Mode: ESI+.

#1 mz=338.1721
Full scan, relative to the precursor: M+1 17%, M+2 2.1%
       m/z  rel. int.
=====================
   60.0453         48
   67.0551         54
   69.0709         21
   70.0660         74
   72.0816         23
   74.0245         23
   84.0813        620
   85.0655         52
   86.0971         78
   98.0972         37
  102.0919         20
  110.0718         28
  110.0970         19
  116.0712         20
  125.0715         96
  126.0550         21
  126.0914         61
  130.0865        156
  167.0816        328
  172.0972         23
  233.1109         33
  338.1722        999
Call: Tentative composition C16H24N3O5+. (p = 0.72). It comes off at 2.0 min. Collision energy 40.
Peak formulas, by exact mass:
  338.1722 precursor
  167.0816 C8H11N2O2+
  130.0865 C6H12NO2+
  126.0914 C7H12NO+
  125.0715 C6H9N2O+
  110.0718 C5H8N3+
  98.0972 C6H12N+
  86.0971 C5H12N+
  85.0655 C5H9O+
  84.0813 C5H10N+
  70.0660 C4H8N+
  67.0551 C5H7+
  60.0453 C2H6NO+

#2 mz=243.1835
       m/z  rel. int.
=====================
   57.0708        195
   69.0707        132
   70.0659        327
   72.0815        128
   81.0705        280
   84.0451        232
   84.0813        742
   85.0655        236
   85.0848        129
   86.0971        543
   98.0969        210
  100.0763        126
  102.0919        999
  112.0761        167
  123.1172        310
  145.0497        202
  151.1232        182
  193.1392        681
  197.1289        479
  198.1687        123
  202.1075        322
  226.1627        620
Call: Reads as multiply charged ion. Another ion of the same compound would help confirm this. (p = 0.90) The spectrum may be mixed. It comes off at 2.0 min. Collision energy 40.

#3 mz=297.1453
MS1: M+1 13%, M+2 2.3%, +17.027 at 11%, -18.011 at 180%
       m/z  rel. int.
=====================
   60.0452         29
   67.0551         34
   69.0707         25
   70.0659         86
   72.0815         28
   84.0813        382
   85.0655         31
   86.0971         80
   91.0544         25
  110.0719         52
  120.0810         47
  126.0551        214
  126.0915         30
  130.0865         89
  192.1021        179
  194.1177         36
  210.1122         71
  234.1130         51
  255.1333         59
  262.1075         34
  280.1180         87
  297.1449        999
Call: C14H21N2O5+; most likely C14H20N2O5 as [M+H]+. No structure assigned. A better scan would help confirm this. (p = 0.92). It comes off at 2.0 min. Collision energy 40.
Peak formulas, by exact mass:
  297.1449 precursor
  280.1180 C14H18NO5+
  262.1075 C14H16NO4+
  234.1130 C13H16NO3+
  194.1177 C11H16NO2+
  192.1021 C11H14NO2+
  130.0865 C6H12NO2+
  126.0915 C7H12NO+
  126.0551 C6H8NO2+
  120.0810 C8H10N+
  91.0544 C7H7+
  86.0971 C5H12N+
  85.0655 C5H9O+
  84.0813 C5H10N+
  72.0815 C4H10N+
  70.0659 C4H8N+
  69.0707 C5H9+
  67.0551 C5H7+
  60.0452 C2H6NO+
Structure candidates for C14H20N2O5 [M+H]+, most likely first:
  CC(=O)NC(CCCCn1cc(O)c(=O)cc1C)C(=O)O (in silico), p=0.07
  CC(=O)NC(CCCCn1ccc(=O)c(O)c1C)C(=O)O (in silico), p=0.05
  CC(=O)NC(CCCCNCC(=O)c1ccco1)C(=O)O (in silico), p=0.04
  other, p=0.84

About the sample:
Species: Mus musculus
Mass spectrometer: ABI Sciex 5600 TripleTOF
Sample: material: Feces; treatment: ovariectomy plus saline injection; chromatography: Reversed phase; ACQUITY UPLC BEH C18 (100 x 2.1mm,1.7um)
Study: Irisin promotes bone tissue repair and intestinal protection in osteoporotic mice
